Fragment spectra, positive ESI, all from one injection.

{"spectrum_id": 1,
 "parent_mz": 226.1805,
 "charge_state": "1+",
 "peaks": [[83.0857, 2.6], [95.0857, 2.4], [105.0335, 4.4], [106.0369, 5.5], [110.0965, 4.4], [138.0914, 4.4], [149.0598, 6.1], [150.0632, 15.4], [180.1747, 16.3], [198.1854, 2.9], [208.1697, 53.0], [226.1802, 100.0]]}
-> Likely formula C13H23NO2 ([M+H]+, ion C13H24NO2+). A better scan would help confirm this. Confidence 0.81. Retention 448 s.
Fragment ions: m/z 226.1802 precursor | m/z 208.1697 C13H22NO+ (H2O lost) | m/z 198.1854 C12H24NO+ (CO lost) | m/z 180.1747 C12H22N+ (CH2O2 lost) | m/z 138.0914 C8H12NO+ (C5H12O lost) | m/z 110.0965 C7H12N+ | m/z 105.0335 C7H5O+ | m/z 95.0857 C7H11+ | m/z 83.0857 C6H11+

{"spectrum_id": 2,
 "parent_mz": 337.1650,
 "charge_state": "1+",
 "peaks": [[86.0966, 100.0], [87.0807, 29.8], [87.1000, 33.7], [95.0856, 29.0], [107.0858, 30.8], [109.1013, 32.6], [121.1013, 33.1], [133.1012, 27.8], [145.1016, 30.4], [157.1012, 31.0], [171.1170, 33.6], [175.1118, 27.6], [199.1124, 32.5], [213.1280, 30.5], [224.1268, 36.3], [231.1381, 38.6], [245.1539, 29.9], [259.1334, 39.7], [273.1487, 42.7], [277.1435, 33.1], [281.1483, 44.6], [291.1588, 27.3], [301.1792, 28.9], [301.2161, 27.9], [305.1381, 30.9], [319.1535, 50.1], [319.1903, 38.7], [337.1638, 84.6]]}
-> Losses from the precursor: H2O to 319.1535, C2H4O2 to 277.1435, CH2O2 + H2O to 273.1487, C6H12O6 to 157.1012. Low-mass fragments fit 171.1170 C13H15+, 157.1012 C12H13+, 145.1016 C11H13+, 133.1012 C10H13+, 121.1013 C9H13+, 109.1013 C8H13+, 107.0858 C8H11+, 95.0856 C7H11+, 87.0807 C5H11O+, 86.0966 C5H12N+. No formula scored well. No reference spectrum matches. Retention 457 s.

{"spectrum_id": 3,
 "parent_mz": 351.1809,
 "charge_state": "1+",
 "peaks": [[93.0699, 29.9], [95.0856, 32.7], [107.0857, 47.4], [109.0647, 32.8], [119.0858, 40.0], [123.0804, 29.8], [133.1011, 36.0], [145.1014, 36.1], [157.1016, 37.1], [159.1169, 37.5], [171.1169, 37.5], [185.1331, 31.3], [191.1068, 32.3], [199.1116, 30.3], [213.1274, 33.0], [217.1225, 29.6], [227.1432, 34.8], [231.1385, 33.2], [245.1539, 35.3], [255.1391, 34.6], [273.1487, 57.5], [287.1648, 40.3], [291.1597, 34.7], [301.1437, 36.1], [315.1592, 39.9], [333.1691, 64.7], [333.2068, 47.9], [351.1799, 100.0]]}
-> Likely formula C19H26O6 ([M+H]+, ion C19H27O6+). Confidence 0.88. Retention 462 s.
Fragment ions: m/z 351.1799 precursor | m/z 333.1691 C19H25O5+ (H2O lost) | m/z 315.1592 C19H23O4+ (2 H2O lost) | m/z 301.1437 C18H21O4+ (CH6O2 lost) | m/z 291.1597 C17H23O4+ (C2H4O2 lost) | m/z 287.1648 C18H23O3+ (CH2O2 + H2O lost) | m/z 273.1487 C17H21O3+ (C2H6O3 lost) | m/z 245.1539 C16H21O2+ | m/z 231.1385 C15H19O2+ | m/z 227.1432 C16H19O+ | m/z 217.1225 C14H17O2+ | m/z 213.1274 C15H17O+ | m/z 199.1116 C14H15O+ | m/z 191.1068 C12H15O2+ | m/z 185.1331 C14H17+ | m/z 171.1169 C13H15+ | m/z 159.1169 C12H15+ | m/z 157.1016 C12H13+ | m/z 145.1014 C11H13+ | m/z 133.1011 C10H13+ | m/z 123.0804 C8H11O+ | m/z 119.0858 C9H11+ | m/z 109.0647 C7H9O+ | m/z 107.0857 C8H11+ | m/z 95.0856 C7H11+ | m/z 93.0699 C7H9+

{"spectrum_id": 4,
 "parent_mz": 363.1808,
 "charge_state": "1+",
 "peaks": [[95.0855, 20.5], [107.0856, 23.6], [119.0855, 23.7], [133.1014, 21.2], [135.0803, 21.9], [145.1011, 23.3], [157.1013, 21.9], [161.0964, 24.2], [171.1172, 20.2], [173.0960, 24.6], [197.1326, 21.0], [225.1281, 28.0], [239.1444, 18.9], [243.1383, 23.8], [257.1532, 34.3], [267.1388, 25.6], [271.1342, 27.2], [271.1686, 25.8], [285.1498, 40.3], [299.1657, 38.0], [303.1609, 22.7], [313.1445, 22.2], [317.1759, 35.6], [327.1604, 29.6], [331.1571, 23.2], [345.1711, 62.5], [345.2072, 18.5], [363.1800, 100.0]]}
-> Likely formula C20H26O6 ([M+H]+, ion C20H27O6+). Confidence 0.72. Retention 465 s.
Fragment ions: m/z 363.1800 precursor | m/z 313.1445 C19H21O4+ (CH6O2 lost) | m/z 271.1686 C18H23O2+ (C2H4O4 lost) | m/z 267.1388 C18H19O2+ (C2H8O4 lost) | m/z 257.1532 C17H21O2+ | m/z 243.1383 C16H19O2+ | m/z 225.1281 C16H17O+ | m/z 197.1326 C15H17+ | m/z 173.0960 C12H13O+ | m/z 171.1172 C13H15+ | m/z 161.0964 C11H13O+ | m/z 157.1013 C12H13+ | m/z 145.1011 C11H13+ | m/z 135.0803 C9H11O+ | m/z 133.1014 C10H13+ | m/z 119.0855 C9H11+ | m/z 107.0856 C8H11+ | m/z 95.0855 C7H11+

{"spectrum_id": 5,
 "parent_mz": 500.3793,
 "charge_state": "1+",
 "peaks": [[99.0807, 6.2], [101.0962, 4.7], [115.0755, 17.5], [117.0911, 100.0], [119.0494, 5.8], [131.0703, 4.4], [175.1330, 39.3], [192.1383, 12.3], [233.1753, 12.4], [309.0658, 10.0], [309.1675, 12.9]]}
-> [M+NH4]+ of C24H50O9, probably PPG (8), CC(O)COC(C)COC(C)COC(C)COC(C)COC(C)COC(C)COC(C)CO. Confidence 0.74. Retention 469 s.
Fragment ions: m/z 233.1753 C12H25O4+ | m/z 192.1383 C12H18NO+ | m/z 175.1330 C9H19O3+ | m/z 131.0703 C6H11O3+ | m/z 119.0494 C8H7O+ | m/z 117.0911 C6H13O2+ | m/z 115.0755 C6H11O2+ | m/z 101.0962 C6H13O+ | m/z 99.0807 C6H11O+
Possible structures for C24H50O9 [M+NH4]+ (probability): PPG (8), CC(O)COC(C)COC(C)COC(C)COC(C)COC(C)COC(C)COC(C)CO 0.74 | OCCCOCCCOCCCOCCCOCCCOCCCOCCCOCCCO 0.05 | CC(O)COC(C)COC(C)COC(C)COCC(C)OCC(C)OCC(C)OCC(C)O 0.04 | none of these 0.17

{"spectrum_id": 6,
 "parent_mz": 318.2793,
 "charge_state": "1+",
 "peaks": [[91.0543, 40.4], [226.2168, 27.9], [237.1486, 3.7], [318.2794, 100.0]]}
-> Likely formula C21H36NO ([M]+, ion C21H36NO+). Likely class: Benzene and substituted derivatives. Confidence 0.90. Retention 474 s.
Fragment ions: m/z 318.2794 precursor | m/z 226.2168 C14H28NO+ (C7H8 lost) | m/z 91.0543 C7H7+
Possible structures for C21H36NO [M]+ (probability): CC(=O)CCCCCCCCCC[N+](C)(C)Cc1ccccc1 (in silico) 0.23 | none of these 0.77

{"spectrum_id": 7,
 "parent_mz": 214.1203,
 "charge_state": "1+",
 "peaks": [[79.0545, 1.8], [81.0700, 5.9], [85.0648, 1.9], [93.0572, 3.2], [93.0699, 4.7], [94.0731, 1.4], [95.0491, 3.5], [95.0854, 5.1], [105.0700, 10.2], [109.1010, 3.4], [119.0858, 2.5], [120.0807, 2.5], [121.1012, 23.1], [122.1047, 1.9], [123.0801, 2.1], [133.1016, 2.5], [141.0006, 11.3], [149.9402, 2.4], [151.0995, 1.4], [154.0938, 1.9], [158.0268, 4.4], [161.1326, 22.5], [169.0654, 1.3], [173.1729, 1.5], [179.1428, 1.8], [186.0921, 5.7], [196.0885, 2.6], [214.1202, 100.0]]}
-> Ion formula probably C12H17NNaO+. Confidence 0.75. Retention 477 s.
Fragment ions: m/z 214.1202 precursor | m/z 161.1326 C12H17+ (NNaO lost) | m/z 133.1016 C10H13+ (C2H4NNaO lost) | m/z 123.0801 C8H11O+ (C4H6NNa lost) | m/z 121.1012 C9H13+ (C3H4NNaO lost) | m/z 120.0807 C8H10N+ (C4H7NaO lost) | m/z 119.0858 C9H11+ (C3H6NNaO lost) | m/z 109.1010 C8H13+ | m/z 105.0700 C8H9+ | m/z 95.0854 C7H11+ | m/z 95.0491 C6H7O+ | m/z 93.0699 C7H9+ | m/z 93.0572 C6H7N+• | m/z 85.0648 C5H9O+ | m/z 81.0700 C6H9+ | m/z 79.0545 C6H7+

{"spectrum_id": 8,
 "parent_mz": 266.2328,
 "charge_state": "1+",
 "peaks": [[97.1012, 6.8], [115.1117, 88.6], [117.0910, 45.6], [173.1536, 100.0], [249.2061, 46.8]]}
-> [M+NH4]+ of C13H28O4, probably Tri(propylene glycol) butyl ether, CCCCOCC(C)OCC(C)OCC(C)O. Likely class: Organooxygen compounds. Confidence 0.71. Retention 481 s.
Fragment ions: m/z 249.2061 C13H29O4+ (NH3 lost) | m/z 173.1536 C10H21O2+ (piece *C(C)COC(C)COCCCC) | m/z 117.0910 C6H13O2+ (piece *CC(C)OCC(C)O) | m/z 115.1117 C7H15O+ (piece *C(C)COCCCC) | m/z 97.1012 C7H13+
Possible structures for C13H28O4 [M+NH4]+ (probability): Tri(propylene glycol) butyl ether, CCCCOCC(C)OCC(C)OCC(C)O 0.71 | 3-[3-(3-butoxypropoxy)propoxy]propan-1-ol, CCCCOCCCOCCCOCCCO 0.08 | none of these 0.21

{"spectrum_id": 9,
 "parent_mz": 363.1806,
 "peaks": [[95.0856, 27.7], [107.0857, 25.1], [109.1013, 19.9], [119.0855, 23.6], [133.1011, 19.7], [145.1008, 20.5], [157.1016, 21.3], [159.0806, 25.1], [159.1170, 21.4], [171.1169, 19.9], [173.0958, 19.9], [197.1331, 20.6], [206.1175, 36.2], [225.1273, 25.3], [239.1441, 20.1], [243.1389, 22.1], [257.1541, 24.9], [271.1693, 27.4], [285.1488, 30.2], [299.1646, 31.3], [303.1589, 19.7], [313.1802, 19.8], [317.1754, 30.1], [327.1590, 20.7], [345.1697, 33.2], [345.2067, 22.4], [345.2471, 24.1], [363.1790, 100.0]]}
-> Likely formula C20H26O6 ([M+H]+, ion C20H27O6+). Confidence 0.83. Retention 486 s.
Fragment ions: m/z 363.1790 precursor | m/z 345.1697 C20H25O5+ (H2O lost) | m/z 327.1590 C20H23O4+ (2 H2O lost) | m/z 317.1754 C19H25O4+ (CH2O2 lost) | m/z 303.1589 C18H23O4+ (C2H4O2 lost) | m/z 299.1646 C19H23O3+ (CH2O2 + H2O lost) | m/z 285.1488 C18H21O3+ (C2H6O3 lost) | m/z 271.1693 C18H23O2+ (C2H4O4 lost) | m/z 257.1541 C17H21O2+ | m/z 243.1389 C16H19O2+ | m/z 239.1441 C17H19O+ | m/z 225.1273 C16H17O+ | m/z 197.1331 C15H17+ | m/z 173.0958 C12H13O+ | m/z 171.1169 C13H15+ | m/z 159.1170 C12H15+ | m/z 159.0806 C11H11O+ | m/z 157.1016 C12H13+ | m/z 145.1008 C11H13+ | m/z 133.1011 C10H13+ | m/z 119.0855 C9H11+ | m/z 109.1013 C8H13+ | m/z 107.0857 C8H11+ | m/z 95.0856 C7H11+

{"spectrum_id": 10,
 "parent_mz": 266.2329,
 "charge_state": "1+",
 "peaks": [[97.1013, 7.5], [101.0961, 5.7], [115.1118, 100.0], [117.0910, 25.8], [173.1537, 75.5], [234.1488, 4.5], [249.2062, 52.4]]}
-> [M+NH4]+ of C13H28O4, probably Tri(propylene glycol) butyl ether, CCCCOCC(C)OCC(C)OCC(C)O. Likely class: Organooxygen compounds. Confidence 0.71. Retention 487 s.
Fragment ions: m/z 249.2062 C13H29O4+ (NH3 lost) | m/z 173.1537 C10H21O2+ (piece *C(C)COC(C)COCCCC) | m/z 117.0910 C6H13O2+ (piece *CC(C)OCC(C)O) | m/z 115.1118 C7H15O+ (piece *C(C)COCCCC) | m/z 101.0961 C6H13O+ | m/z 97.1013 C7H13+
Possible structures for C13H28O4 [M+NH4]+ (probability): Tri(propylene glycol) butyl ether, CCCCOCC(C)OCC(C)OCC(C)O 0.71 | 3-[3-(3-butoxypropoxy)propoxy]propan-1-ol, CCCCOCCCOCCCOCCCO 0.08 | none of these 0.21

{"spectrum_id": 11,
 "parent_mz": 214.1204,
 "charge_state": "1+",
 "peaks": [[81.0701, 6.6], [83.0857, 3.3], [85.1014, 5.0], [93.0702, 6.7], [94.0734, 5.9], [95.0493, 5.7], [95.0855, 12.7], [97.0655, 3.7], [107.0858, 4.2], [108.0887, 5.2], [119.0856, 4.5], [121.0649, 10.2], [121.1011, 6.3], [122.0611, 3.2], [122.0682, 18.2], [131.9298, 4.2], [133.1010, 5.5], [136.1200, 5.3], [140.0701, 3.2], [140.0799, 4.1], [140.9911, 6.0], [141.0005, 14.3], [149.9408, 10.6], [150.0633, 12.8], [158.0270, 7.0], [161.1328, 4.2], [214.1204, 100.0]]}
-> Ion formula probably C12H17NNaO+. A better scan would help confirm this. Retention 489 s.

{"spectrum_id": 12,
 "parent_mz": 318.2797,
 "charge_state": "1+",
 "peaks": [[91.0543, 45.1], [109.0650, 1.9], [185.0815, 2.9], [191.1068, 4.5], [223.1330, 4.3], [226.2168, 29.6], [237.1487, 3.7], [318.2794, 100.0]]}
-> Likely formula C21H36NO ([M]+, ion C21H36NO+). Confidence 0.90. Retention 493 s.
Fragment ions: m/z 318.2794 precursor | m/z 226.2168 C14H28NO+ (C7H8 lost) | m/z 109.0650 C7H9O+ | m/z 91.0543 C7H7+
Possible structures for C21H36NO [M]+ (probability): CC(=O)CCCCCCCCCC[N+](C)(C)Cc1ccccc1 (in silico) 0.18 | none of these 0.82

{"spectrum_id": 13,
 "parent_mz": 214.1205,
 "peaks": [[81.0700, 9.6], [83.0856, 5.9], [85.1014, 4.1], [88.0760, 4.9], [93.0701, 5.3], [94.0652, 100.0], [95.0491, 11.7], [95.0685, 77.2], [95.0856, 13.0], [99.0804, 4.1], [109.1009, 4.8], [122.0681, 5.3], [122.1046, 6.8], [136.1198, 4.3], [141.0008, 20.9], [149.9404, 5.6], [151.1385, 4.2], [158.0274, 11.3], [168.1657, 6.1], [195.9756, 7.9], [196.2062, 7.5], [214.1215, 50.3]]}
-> Ion formula probably C12H17NNaO+. Confidence 0.53. Retention 498 s.
Fragment ions: m/z 214.1215 precursor | m/z 109.1009 C8H13+ | m/z 99.0804 C6H11O+ | m/z 95.0856 C7H11+ | m/z 95.0491 C6H7O+ | m/z 94.0652 C6H8N+ | m/z 93.0701 C7H9+ | m/z 88.0760 C4H10NO+ | m/z 85.1014 C6H13+ | m/z 83.0856 C6H11+ | m/z 81.0700 C6H9+
Possible structures for C12H17NO [M+Na]+ (probability): N-phenylhexanamide, CCCCCC(=O)Nc1ccccc1 0.10 | none of these 0.90

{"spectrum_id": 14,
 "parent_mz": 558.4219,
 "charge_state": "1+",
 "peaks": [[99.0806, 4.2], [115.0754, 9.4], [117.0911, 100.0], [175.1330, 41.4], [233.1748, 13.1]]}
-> [M+NH4]+ of C27H56O10; best candidate, uncertain: PPG (9), CC(O)COC(C)COC(C)COC(C)COC(C)COC(C)COC(C)COC(C)COC(C)CO. Likely class: Organooxygen compounds. Confidence 0.67. Retention 503 s.
Fragment ions: m/z 233.1748 C12H25O4+ | m/z 175.1330 C9H19O3+ | m/z 117.0911 C6H13O2+ | m/z 115.0754 C6H11O2+ | m/z 99.0806 C6H11O+
Possible structures for C27H56O10 [M+NH4]+ (probability): PPG (9), CC(O)COC(C)COC(C)COC(C)COC(C)COC(C)COC(C)COC(C)COC(C)CO 0.67 | none of these 0.33

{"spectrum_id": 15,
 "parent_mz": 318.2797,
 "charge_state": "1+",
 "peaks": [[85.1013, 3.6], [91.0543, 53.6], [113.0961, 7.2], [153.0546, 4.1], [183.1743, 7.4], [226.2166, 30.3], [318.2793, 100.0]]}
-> Likely formula C21H36NO ([M]+, ion C21H36NO+). Likely class: Benzene and substituted derivatives. Confidence 0.85. Retention 518 s.
Fragment ions: m/z 318.2793 precursor | m/z 226.2166 C14H28NO+ (C7H8 lost) | m/z 183.1743 C12H23O+ | m/z 113.0961 C7H13O+ | m/z 91.0543 C7H7+ | m/z 85.1013 C6H13+
Possible structures for C21H36NO [M]+ (probability): CCCCCCC(=O)CCCCC[N+](C)(C)Cc1ccccc1 (in silico) 0.18 | none of these 0.82

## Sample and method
Source given for the study: environmental samples
Mass spectrometer: Q Exactive
Preparation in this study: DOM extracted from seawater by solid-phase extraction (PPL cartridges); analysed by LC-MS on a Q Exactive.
Sample metadata: material: coral reef seawater dissolved organic matter; method: Q Exactive LC-MS; setting: coral reef; extract: solid-phase extraction (PPL)
Data set: DOM - Curacao Coral Reef
Repository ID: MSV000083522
